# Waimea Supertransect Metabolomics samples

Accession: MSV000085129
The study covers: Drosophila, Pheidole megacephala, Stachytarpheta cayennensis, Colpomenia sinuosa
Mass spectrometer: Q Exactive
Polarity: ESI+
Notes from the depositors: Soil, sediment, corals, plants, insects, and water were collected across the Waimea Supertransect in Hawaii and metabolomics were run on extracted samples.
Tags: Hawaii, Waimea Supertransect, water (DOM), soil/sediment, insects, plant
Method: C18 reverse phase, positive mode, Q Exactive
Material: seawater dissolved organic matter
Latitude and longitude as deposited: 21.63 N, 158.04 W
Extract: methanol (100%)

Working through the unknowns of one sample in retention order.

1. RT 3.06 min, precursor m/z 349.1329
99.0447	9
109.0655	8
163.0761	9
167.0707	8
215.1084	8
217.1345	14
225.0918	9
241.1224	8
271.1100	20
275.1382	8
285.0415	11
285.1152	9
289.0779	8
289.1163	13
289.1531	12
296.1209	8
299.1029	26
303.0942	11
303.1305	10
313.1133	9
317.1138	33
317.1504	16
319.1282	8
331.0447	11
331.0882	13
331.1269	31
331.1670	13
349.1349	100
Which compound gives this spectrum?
Mass differences fit 2 H2O to 313.1133. Low-mass fragments fit 109.0655 C7H9O+, 99.0447 C5H7O2+. No formula scored well. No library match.

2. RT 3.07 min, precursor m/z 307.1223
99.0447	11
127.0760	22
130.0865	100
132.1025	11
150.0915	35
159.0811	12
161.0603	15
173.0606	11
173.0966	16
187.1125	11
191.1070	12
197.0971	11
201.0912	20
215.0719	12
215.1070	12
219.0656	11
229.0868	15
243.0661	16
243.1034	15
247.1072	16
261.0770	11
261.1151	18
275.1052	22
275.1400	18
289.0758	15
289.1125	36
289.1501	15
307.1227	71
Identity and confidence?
Mass differences fit H2O to 289.1125. Ranked ion formulas (unconfirmed): C14H19N4O2S+ 0.30; C16H20ClN2O2+ 0.12. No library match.

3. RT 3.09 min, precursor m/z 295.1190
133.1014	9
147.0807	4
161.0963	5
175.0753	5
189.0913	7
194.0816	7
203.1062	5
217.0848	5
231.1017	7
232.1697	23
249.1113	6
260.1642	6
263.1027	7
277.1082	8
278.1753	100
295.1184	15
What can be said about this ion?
Ion formula probably C15H19O6+. Some main peaks are unassigned, so the spectrum may be mixed.

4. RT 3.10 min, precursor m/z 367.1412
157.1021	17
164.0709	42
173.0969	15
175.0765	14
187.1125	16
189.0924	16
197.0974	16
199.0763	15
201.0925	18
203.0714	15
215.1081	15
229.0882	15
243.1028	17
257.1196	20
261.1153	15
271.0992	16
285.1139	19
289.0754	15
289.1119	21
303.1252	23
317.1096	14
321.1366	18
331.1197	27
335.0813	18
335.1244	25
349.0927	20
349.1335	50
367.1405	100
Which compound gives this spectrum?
Likely calcium adduct ion: CaC18H26NO3Na+.

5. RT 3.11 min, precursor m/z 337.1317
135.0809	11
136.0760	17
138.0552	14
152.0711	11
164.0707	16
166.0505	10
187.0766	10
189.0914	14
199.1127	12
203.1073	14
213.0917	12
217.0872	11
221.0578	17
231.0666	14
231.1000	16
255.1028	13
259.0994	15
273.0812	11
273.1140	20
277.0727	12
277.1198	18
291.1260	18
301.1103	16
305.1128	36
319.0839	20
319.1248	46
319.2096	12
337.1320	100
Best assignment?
Mass differences fit 2 H2O to 301.1103, CH2O2 to 291.1260. No formula scored well. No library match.

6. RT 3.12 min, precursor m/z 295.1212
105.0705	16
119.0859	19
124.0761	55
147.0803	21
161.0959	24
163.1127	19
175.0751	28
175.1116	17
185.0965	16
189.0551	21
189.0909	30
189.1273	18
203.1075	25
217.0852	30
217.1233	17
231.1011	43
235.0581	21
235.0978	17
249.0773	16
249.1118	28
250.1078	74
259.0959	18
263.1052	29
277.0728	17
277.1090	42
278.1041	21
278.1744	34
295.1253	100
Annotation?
Low-mass fragments fit 163.1127 C11H15O+, 119.0859 C9H11+, 105.0705 C8H9+. No formula scored well. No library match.

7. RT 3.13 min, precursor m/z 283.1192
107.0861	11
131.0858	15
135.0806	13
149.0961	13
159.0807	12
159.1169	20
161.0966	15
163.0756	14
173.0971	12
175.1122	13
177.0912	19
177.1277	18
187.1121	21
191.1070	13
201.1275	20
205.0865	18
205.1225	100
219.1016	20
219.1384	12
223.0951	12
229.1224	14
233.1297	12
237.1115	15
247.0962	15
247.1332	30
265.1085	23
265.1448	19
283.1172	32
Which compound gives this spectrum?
Ion formula probably C14H19O6+.
Peak formulas, by exact mass: 107.0861 C8H11+ | 131.0858 C10H11+ | 135.0806 C9H11O+ | 149.0961 C10H13O+ | 159.0807 C11H11O+ | 159.1169 C12H15+ | 161.0966 C11H13O+ | 163.0756 C10H11O2+ | 173.0971 C12H13O+ | 175.1122 C12H15O+ | 177.0912 C11H13O2+ | 177.1277 C12H17O+ | 187.1121 C13H15O+ | 191.1070 C12H15O2+ | 205.0865 C12H13O3+ | 205.1225 C13H17O2+ | 219.1016 C13H15O3+ | 247.0962 C14H15O4+ | 265.1085 C14H17O5+ | 283.1172 C14H19O6+ precursor

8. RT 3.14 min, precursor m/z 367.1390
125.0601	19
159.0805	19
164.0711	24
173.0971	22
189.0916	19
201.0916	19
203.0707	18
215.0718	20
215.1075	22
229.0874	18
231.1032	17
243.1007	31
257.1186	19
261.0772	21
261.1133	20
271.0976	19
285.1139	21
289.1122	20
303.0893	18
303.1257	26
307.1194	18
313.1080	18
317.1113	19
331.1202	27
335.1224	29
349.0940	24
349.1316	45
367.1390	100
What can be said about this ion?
Likely formula C18H22O8 ([M+H]+, ion C18H23O8+).
Possible structures for C18H22O8 [M+H]+ (probability): CC(O)C1OC(=O)CC2=C1C(O)C1OC(=O)C3(C)C(O)C4OC4C2(C)C13 12% | CC(O)c1oc(=O)cc2c1CC1OC(=O)C3(C)C(O)C(O)C(O)C2(C)C13 (in silico) 4% | not listed 84%
Peak formulas, by exact mass: 125.0601 C7H9O2+ | 159.0805 C11H11O+ | 173.0971 C12H13O+ | 189.0916 C12H13O2+ | 201.0916 C13H13O2+ | 203.0707 C12H11O3+ | 215.0718 C13H11O3+ | 215.1075 C14H15O2+ | 229.0874 C14H13O3+ | 231.1032 C14H15O3+ | 257.1186 C16H17O3+ | 261.0772 C14H13O5+ | 261.1133 C15H17O4+ | 271.0976 C16H15O4+ | 285.1139 C17H17O4+ | 303.0893 C16H15O6+ | 303.1257 C17H19O5+ | 307.1194 C16H19O6+ | 313.1080 C18H17O5+ | 331.1202 C18H19O6+ | 349.1316 C18H21O7+ | 367.1390 C18H23O8+ precursor

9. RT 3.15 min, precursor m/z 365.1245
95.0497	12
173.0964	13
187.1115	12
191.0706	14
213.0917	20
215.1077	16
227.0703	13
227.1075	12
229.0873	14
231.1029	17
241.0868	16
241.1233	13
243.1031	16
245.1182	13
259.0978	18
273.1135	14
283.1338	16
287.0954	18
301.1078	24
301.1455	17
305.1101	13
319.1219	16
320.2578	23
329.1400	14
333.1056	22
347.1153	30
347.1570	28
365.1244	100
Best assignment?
Ion formula probably C18H21O8+.
Peak formulas, by exact mass: 95.0497 C6H7O+ | 173.0964 C12H13O+ | 187.1115 C13H15O+ | 191.0706 C11H11O3+ | 213.0917 C14H13O2+ | 215.1077 C14H15O2+ | 227.0703 C14H11O3+ | 227.1075 C15H15O2+ | 229.0873 C14H13O3+ | 231.1029 C14H15O3+ | 241.0868 C15H13O3+ | 241.1233 C16H17O2+ | 243.1031 C15H15O3+ | 245.1182 C15H17O3+ | 259.0978 C15H15O4+ | 273.1135 C16H17O4+ | 301.1078 C17H17O5+ | 347.1153 C18H19O7+ | 365.1244 C18H21O8+ precursor

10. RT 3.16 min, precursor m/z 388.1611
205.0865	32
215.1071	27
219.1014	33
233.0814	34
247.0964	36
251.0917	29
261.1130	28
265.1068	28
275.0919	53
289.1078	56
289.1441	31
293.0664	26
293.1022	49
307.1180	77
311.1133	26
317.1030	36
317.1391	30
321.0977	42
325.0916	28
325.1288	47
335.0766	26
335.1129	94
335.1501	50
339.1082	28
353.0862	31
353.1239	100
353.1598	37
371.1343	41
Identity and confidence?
Reads as metal adduct ion.

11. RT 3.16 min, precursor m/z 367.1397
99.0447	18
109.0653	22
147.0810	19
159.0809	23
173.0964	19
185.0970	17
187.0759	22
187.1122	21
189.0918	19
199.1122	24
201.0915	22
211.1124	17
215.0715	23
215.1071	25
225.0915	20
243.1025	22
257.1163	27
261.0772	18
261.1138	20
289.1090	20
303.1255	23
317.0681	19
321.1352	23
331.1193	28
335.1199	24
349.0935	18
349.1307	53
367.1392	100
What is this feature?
Likely formula C18H22O8 ([M+H]+, ion C18H23O8+).
Possible structures for C18H22O8 [M+H]+ (probability): CC(O)C1OC(=O)CC2=C1C(O)C1OC(=O)C3(C)C(O)C4OC4C2(C)C13 10% | CC(O)c1oc(=O)cc2c1CC1OC(=O)C3(C)C(O)C(O)C(O)C2(C)C13 (in silico) 4% | CC12CCC(O)C3(C)C4=CC(=O)OC(C(O)CO)C45OC5C(OC1=O)C23 (in silico) 3% | CCC1OC(=O)C=C2C3(C)C(O)C(O)C(O)C4(C)C(=O)OC(C43)C3OC213 (in silico) 3% | not listed 80%
Peak formulas, by exact mass: 99.0447 C5H7O2+ | 109.0653 C7H9O+ | 147.0810 C10H11O+ | 159.0809 C11H11O+ | 173.0964 C12H13O+ | 185.0970 C13H13O+ | 187.0759 C12H11O2+ | 187.1122 C13H15O+ | 189.0918 C12H13O2+ | 199.1122 C14H15O+ | 201.0915 C13H13O2+ | 211.1124 C15H15O+ | 215.0715 C13H11O3+ | 215.1071 C14H15O2+ | 225.0915 C15H13O2+ | 243.1025 C15H15O3+ | 261.0772 C14H13O5+ | 261.1138 C15H17O4+ | 289.1090 C16H17O5+ | 303.1255 C17H19O5+ | 321.1352 C17H21O6+ | 331.1193 C18H19O6+ | 349.1307 C18H21O7+ | 367.1392 C18H23O8+ precursor

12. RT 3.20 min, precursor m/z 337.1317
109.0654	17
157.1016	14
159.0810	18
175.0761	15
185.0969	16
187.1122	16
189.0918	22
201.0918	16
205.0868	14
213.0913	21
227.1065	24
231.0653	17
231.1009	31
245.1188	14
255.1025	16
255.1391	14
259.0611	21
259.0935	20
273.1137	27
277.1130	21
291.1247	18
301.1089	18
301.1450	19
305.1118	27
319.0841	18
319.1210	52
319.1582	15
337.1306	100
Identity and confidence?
Mass differences fit H2O to 319.1210. Low-mass fragments fit 157.1016 C12H13+. No formula scored well. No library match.

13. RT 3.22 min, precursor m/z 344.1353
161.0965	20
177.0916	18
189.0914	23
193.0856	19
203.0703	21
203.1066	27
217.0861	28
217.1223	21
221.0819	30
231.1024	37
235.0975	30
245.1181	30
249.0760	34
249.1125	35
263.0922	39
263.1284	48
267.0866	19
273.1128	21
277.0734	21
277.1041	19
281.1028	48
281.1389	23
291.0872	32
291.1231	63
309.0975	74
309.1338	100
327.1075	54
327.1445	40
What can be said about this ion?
Reads as metal adduct ion.

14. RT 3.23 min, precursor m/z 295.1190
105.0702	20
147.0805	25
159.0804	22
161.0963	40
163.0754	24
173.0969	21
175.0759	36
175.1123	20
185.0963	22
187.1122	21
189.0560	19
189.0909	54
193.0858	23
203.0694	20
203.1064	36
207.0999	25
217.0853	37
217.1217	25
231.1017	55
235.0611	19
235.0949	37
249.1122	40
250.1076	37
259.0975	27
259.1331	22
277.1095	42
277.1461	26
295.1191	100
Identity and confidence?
Likely formula C15H18O6 ([M+H]+, ion C15H19O6+).
Possible structures for C15H18O6 [M+H]+ (probability): Merrilactone A, CC12OC3C4(C)C(=O)OCC4(C)C4(CC1O)OC(=O)CC324 10% | not listed 90%
Peak formulas, by exact mass: 105.0702 C8H9+ | 147.0805 C10H11O+ | 159.0804 C11H11O+ | 161.0963 C11H13O+ | 163.0754 C10H11O2+ | 173.0969 C12H13O+ | 175.0759 C11H11O2+ | 175.1123 C12H15O+ | 185.0963 C13H13O+ | 187.1122 C13H15O+ | 189.0560 C11H9O3+ | 189.0909 C12H13O2+ | 193.0858 C11H13O3+ | 203.1064 C13H15O2+ | 231.1017 C14H15O3+ | 235.0611 C12H11O5+ | 249.1122 C14H17O4+ | 259.0975 C15H15O4+ | 277.1095 C15H17O5+ | 295.1191 C15H19O6+ precursor

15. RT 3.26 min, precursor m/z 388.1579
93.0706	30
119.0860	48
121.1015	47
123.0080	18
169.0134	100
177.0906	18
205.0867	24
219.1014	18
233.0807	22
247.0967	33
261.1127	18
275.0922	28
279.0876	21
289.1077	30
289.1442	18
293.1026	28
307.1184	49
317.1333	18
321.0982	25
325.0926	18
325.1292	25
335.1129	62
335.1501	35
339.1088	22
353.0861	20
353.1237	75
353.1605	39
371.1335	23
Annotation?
Reads as metal adduct ion.
